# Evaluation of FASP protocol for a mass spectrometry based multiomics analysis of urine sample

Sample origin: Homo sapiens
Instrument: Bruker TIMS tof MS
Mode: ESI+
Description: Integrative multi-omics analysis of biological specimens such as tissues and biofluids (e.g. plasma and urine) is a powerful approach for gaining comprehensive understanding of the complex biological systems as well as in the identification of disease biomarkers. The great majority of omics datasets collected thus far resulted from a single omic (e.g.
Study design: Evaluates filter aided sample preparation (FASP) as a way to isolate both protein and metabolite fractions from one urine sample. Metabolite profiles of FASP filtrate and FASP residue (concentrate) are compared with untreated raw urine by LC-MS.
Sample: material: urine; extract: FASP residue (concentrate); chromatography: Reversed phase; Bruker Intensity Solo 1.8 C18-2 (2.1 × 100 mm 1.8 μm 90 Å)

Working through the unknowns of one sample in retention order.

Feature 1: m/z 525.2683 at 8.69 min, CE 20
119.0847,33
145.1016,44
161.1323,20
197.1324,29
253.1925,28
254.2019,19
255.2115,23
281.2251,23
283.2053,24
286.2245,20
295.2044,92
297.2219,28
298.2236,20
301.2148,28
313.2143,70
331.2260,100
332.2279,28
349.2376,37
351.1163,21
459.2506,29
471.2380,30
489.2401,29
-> Tentative composition C27H41O10+. This scan alone may not settle the call. Estimated probability 0.77.
Fragment ions: 119.0847 = C9H11+; 145.1016 = C11H13+; 161.1323 = C12H17+; 197.1324 = C15H17+; 254.2019 = C19H26+•; 281.2251 = C21H29+; 283.2053 = C20H27O+; 295.2044 = C21H27O+; 301.2148 = C20H29O2+; 313.2143 = C21H29O2+; 331.2260 = C21H31O3+ loss of C6H10O7

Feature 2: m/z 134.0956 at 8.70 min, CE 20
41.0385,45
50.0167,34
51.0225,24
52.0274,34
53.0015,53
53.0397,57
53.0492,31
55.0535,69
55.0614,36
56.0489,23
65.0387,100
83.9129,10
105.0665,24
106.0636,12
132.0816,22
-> Tentative composition C9H12N+. Possibly formed in the source.

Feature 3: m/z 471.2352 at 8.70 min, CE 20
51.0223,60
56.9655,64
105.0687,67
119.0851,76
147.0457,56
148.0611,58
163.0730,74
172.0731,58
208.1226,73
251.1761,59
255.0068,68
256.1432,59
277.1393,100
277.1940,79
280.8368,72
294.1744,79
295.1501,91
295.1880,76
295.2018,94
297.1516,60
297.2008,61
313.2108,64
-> Tentative composition C27H35O7+. This ion alone may not settle the call. Much of the strong signal is not assigned to this ion.

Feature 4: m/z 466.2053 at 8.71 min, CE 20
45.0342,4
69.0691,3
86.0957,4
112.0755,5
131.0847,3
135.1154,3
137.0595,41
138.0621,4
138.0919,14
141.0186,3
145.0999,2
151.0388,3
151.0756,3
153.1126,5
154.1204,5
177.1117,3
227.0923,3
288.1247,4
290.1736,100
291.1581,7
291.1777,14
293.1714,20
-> Tentative composition C23H32NO9+. Estimated probability 0.86.
Fragment ions: 112.0755 = C6H10NO+; 137.0595 = C8H9O2+; 290.1736 = C17H24NO3+ loss of C6H8O6; 291.1581 = C17H23O4+ loss of C6H9NO5

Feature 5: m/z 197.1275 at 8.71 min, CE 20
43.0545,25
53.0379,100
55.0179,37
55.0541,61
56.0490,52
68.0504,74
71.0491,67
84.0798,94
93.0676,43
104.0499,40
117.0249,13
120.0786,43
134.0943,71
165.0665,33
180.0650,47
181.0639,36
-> Tentative composition C10H17N2O2+. Possibly formed in the source. Estimated probability 0.74.
Fragment ions: 43.0545 = C3H7+ loss of C7H10N2O2; 53.0379 = C4H5+ loss of C6H12N2O2; 55.0179 = C3H3O+ loss of C7H14N2O; 55.0541 = C4H7+ loss of C6H10N2O2; 56.0490 = C3H6N+ loss of C7H11NO2; 71.0491 = C4H7O+ loss of C6H10N2O; 84.0798 = C5H10N+ loss of C5H7NO2; 104.0499 = C7H6N+ loss of C3H11NO2

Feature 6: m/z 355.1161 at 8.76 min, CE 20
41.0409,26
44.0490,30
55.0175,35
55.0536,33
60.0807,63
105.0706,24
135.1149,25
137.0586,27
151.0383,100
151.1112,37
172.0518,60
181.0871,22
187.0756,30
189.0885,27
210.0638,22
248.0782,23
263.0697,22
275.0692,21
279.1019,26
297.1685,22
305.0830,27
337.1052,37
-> The ion is C20H19O6+.

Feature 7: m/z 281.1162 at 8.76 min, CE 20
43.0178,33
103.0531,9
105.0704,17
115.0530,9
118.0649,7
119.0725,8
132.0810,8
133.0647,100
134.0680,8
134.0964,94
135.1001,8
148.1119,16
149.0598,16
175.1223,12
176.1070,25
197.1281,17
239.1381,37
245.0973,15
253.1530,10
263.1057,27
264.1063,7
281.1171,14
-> The ion is C18H17O3+. This scan alone may not settle the call.

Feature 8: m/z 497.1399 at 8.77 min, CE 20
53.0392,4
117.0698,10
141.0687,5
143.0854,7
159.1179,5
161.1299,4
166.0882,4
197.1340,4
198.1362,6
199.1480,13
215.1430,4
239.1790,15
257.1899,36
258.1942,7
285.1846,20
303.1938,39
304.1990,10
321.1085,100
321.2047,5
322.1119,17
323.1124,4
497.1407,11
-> Tentative composition C24H26NaO10+. This scan alone may not settle the call. Estimated probability 0.80.
Fragment ions: 117.0698 = C9H9+; 141.0687 = C11H9+; 143.0854 = C11H11+; 199.1480 = C15H19+; 239.1790 = C18H23+; 321.1085 = C18H18NaO4+ loss of C6H8O6; 497.1407 = C24H26NaO10+ (precursor)

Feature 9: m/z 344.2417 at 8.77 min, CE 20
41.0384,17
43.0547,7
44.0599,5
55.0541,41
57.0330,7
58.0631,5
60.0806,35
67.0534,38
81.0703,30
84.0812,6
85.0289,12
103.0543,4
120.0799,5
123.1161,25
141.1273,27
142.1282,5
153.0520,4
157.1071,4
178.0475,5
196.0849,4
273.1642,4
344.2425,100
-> Tentative composition C18H34NO5+. This scan alone may not settle the call. Estimated probability 0.78.
Fragment ions: 41.0384 = C3H5+; 43.0547 = C3H7+; 55.0541 = C4H7+; 57.0330 = C3H5O+; 60.0806 = C3H10N+; 67.0534 = C5H7+; 81.0703 = C6H9+; 84.0812 = C5H10N+; 85.0289 = C4H5O2+; 103.0543 = C8H7+; 120.0799 = C8H10N+; 123.1161 = C9H15+; 141.1273 = C9H17O+; 344.2425 = C18H34NO5+ (precursor)

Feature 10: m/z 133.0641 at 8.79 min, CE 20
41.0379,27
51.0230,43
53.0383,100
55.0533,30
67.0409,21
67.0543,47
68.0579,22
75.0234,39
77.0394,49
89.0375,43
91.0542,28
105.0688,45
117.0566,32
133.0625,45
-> Tentative composition C9H9O+. Estimated probability 0.79.
Fragment ions: 41.0379 = C3H5+ loss of C6H4O; 51.0230 = C4H3+ loss of C5H6O; 53.0383 = C4H5+ loss of C5H4O; 67.0543 = C5H7+ loss of C4H2O; 89.0375 = C7H5+ loss of C2H4O; 91.0542 = C7H7+ loss of C2H2O; 105.0688 = C8H9+ loss of CO

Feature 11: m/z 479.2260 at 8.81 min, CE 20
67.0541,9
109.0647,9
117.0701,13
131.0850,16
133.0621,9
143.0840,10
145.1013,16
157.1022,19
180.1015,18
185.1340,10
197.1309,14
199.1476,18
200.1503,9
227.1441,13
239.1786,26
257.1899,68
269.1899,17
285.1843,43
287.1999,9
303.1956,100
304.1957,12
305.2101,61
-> C25H35O9+; most likely C25H34O9 as [M+H]+. No structure assigned. Estimated probability 0.71.
Fragment ions: 67.0541 = C5H7+; 109.0647 = C7H9O+; 117.0701 = C9H9+; 131.0850 = C10H11+; 143.0840 = C11H11+; 145.1013 = C11H13+; 197.1309 = C15H17+; 199.1476 = C15H19+; 239.1786 = C18H23+; 257.1899 = C18H25O+; 269.1899 = C19H25O+; 285.1843 = C19H25O2+ loss of C6H10O7; 287.1999 = C19H27O2+ loss of C6H8O7; 305.2101 = C19H29O3+ loss of C6H6O6

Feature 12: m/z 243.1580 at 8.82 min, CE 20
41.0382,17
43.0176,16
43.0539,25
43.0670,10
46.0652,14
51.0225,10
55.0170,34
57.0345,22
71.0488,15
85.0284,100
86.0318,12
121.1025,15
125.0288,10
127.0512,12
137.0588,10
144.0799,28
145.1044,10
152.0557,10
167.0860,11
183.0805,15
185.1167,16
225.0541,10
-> Tentative composition C13H23O4+. Estimated probability 0.57.
Fragment ions: 41.0382 = C3H5+; 43.0176 = C2H3O+; 43.0539 = C3H7+; 51.0225 = C4H3+ loss of C9H20O4; 55.0170 = C3H3O+ loss of C10H20O3; 71.0488 = C4H7O+ loss of C9H16O3; 85.0284 = C4H5O2+ loss of C9H18O2; 185.1167 = C10H17O3+ loss of C3H6O

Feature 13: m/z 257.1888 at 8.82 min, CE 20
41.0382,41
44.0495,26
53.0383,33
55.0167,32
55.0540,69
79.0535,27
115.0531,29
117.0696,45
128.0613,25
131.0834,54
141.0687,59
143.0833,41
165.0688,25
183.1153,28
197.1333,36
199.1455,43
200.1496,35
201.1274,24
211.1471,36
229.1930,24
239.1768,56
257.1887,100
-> The ion is C18H25O+.

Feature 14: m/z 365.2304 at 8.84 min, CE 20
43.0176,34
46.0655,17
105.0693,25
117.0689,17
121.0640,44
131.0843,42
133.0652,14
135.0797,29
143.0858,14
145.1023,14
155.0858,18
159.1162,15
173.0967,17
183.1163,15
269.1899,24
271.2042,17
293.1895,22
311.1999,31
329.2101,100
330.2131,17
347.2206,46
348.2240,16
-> Likely Tetrahydrocortisone, CC12CCC(O)CC1CCC1C2C(=O)CC2(C)C1CCC2(O)C(=O)CO or a close isomer (C21H32O5, [M+H]+). Estimated probability 0.80.
Fragment ions: 43.0176 = C2H3O+; 105.0693 = C8H9+; 117.0689 = C9H9+; 121.0640 = C8H9O+; 131.0843 = C10H11+; 133.0652 = C9H9O+; 135.0797 = C9H11O+; 143.0858 = C11H11+; 155.0858 = C12H11+; 159.1162 = C12H15+; 183.1163 = C14H15+ loss of C7H18O5; 269.1899 = C19H25O+ loss of C2H8O4; 271.2042 = C19H27O+ loss of C2H6O4; 293.1895 = C21H25O+ loss of H8O4; 311.1999 = C21H27O2+ loss of 3 H2O; 329.2101 = C21H29O3+ loss of 2 H2O; 347.2206 = C21H31O4+ loss of H2O
Chance of each structure for C21H32O5 [M+H]+: Tetrahydrocortisone, CC12CCC(O)CC1CCC1C2C(=O)CC2(C)C1CCC2(O)C(=O)CO (49%); 18-Hydroxy-11-dehydrotetrahydrocorticosterone, CC12CCC(O)CC1CCC1C2C(=O)CC2(CO)C(C(=O)CO)CCC12 (16%); CC12C(=O)CC(O)CC1CCC1C2CCC2(C)C1CCC2(O)C(=O)CO (10%); CCC1=CC(=O)CCC1(C)C1CC2CCC(O)(C(=O)CO)C2(C)CC1O (4%); CC12CC(=O)C(O)CC1CCC1C2CCC2(C)C1CCC2(O)C(=O)CO (3%); something else (18%)

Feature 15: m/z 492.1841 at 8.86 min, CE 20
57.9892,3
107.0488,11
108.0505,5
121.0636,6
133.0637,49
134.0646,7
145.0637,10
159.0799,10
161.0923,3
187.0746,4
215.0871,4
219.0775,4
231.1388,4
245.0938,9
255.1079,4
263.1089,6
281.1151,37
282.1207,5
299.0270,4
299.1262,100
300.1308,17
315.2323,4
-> Tentatively Enterolactone 3''-glucuronide, O=C1OCC(Cc2cccc(OC3OC(C(=O)O)C(O)C(O)C3O)c2)C1Cc1cccc(O)c1 or a related isomer (C24H26O10, [M+NH4]+). Likely class: Lignan glycosides. Estimated probability 0.51.
Fragment ions: 107.0488 = C7H7O+; 121.0636 = C8H9O+; 133.0637 = C9H9O+; 145.0637 = C10H9O+; 159.0799 = C11H11O+; 187.0746 = C12H11O2+; 281.1151 = C18H17O3+; 299.1262 = C18H19O4+ loss of C6H11NO6
Chance of each structure for C24H26O10 [M+NH4]+: Enterolactone 3''-glucuronide, O=C1OCC(Cc2cccc(OC3OC(C(=O)O)C(O)C(O)C3O)c2)C1Cc1cccc(O)c1 (26%); Enterolactone 3'-glucuronide, O=C1OCC(Cc2cccc(O)c2)C1Cc1cccc(OC2OC(C(=O)O)C(O)C(O)C2O)c1 (24%); something else (50%)

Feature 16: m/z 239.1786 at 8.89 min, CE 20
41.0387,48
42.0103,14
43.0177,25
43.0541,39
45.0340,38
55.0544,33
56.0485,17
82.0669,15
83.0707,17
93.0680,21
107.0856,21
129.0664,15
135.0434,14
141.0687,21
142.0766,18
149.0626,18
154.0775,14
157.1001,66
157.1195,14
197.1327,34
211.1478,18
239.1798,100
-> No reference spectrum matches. Formula: undetermined. Precursor loses C3H6 to 197.1327. Low-mass fragments fit 157.1001 C12H13+, 141.0687 C11H9+, 107.0856 C8H11+, 55.0544 C4H7+, 43.0541 C3H7+, 41.0387 C3H5+. The spectrum may be mixed.

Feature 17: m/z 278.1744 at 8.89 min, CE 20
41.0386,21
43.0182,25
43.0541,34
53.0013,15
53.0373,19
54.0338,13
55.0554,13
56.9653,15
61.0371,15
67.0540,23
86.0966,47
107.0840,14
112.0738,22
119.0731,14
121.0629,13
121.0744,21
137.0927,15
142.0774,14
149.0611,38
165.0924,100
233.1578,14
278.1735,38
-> Tentative composition C16H24NO3+. This scan alone may not settle the call.

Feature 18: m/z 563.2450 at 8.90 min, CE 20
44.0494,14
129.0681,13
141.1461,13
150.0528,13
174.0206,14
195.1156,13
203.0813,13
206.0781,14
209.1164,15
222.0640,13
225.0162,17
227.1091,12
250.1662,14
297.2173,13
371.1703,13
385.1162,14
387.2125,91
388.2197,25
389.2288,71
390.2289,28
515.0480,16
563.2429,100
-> Tentative composition C27H40NaO11+. This scan alone may not settle the call. Estimated probability 0.80.
Fragment ions: 195.1156 = C15H15+; 209.1164 = C12H17O3+; 222.0640 = C13H11NaO2+•; 297.2173 = C19H30NaO+; 387.2125 = C21H32NaO5+ loss of C6H8O6; 388.2197 = C21H33NaO5+•; 389.2288 = C21H34NaO5+ loss of C6H6O6; 563.2429 = C27H40NaO11+ (precursor)

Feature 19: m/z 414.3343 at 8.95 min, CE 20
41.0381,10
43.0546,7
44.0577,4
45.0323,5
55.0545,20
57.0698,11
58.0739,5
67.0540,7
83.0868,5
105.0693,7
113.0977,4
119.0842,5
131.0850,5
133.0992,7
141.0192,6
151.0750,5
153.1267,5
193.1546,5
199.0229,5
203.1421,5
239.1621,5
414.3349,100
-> Tentative composition C27H44NO2+. Estimated probability 0.54.
Fragment ions: 41.0381 = C3H5+; 43.0546 = C3H7+; 45.0323 = C2H5O+; 55.0545 = C4H7+; 57.0698 = C4H9+; 67.0540 = C5H7+; 105.0693 = C8H9+; 119.0842 = C9H11+; 131.0850 = C10H11+; 151.0750 = C9H11O2+; 153.1267 = C10H17O+; 203.1421 = C14H19O+; 414.3349 = C27H44NO2+ (precursor)

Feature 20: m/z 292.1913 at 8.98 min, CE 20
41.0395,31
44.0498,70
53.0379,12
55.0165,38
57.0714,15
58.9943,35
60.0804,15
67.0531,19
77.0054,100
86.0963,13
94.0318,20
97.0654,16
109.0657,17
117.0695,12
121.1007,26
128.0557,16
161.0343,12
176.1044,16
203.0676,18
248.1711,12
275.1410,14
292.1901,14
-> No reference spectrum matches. Formula: undetermined. Low-mass fragments fit 121.1007 C9H13+, 117.0695 C9H9+, 86.0963 C5H12N+, 60.0804 C3H10N+, 53.0379 C4H5+, 44.0498 C2H6N+.

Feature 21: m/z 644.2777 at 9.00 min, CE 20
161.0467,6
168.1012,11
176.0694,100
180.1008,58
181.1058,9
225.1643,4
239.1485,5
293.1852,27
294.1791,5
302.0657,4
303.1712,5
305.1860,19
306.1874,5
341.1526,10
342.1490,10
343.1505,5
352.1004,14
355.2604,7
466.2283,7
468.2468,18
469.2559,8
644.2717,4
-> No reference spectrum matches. Candidate ion formulas, none certain: C32H42N3O11+ 0.12. Precursor loses C6H8O6 to 468.2468.

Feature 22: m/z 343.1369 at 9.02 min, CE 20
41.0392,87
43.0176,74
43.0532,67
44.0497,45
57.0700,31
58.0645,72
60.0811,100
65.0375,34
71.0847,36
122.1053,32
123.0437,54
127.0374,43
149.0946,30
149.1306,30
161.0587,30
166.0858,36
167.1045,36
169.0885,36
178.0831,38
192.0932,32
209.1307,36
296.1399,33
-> Tentative composition C16H23O8+. This scan alone may not settle the call.
